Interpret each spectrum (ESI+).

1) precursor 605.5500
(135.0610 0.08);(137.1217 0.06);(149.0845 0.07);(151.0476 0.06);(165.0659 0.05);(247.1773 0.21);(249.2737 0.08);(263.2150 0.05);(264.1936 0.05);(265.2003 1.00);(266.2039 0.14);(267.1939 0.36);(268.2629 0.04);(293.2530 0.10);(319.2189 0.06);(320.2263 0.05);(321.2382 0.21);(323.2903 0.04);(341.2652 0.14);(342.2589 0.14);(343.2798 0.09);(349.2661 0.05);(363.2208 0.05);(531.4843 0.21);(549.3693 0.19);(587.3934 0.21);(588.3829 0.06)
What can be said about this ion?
Tentative composition C39H73O4+. A better scan would help confirm this. Retention time: 1675 s.

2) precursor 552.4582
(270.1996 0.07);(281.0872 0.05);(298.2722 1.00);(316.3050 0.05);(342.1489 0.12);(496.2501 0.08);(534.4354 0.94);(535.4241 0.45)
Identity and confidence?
Tentative composition C33H62NO5+. A better scan would help confirm this. Retention time: 1681 s.

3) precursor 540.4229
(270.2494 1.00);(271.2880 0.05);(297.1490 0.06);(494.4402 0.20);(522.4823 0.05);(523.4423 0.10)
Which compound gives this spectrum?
Tentative composition C31H58NO6+. A better scan would help confirm this. Much of the strong signal is not assigned to this ion. Retention time: 1679 s.

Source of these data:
Source: Homo sapiens
Instrument: LTQ Orbitrap Velos
Preparation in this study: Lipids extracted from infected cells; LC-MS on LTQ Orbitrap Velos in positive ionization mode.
Treatment: icSARS-CoV delta ORF6 mutant infection
Dose: MOI 5
Strain: 2B4
Material: cells
Method: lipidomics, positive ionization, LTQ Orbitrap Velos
Time: 0 h post-infection
Data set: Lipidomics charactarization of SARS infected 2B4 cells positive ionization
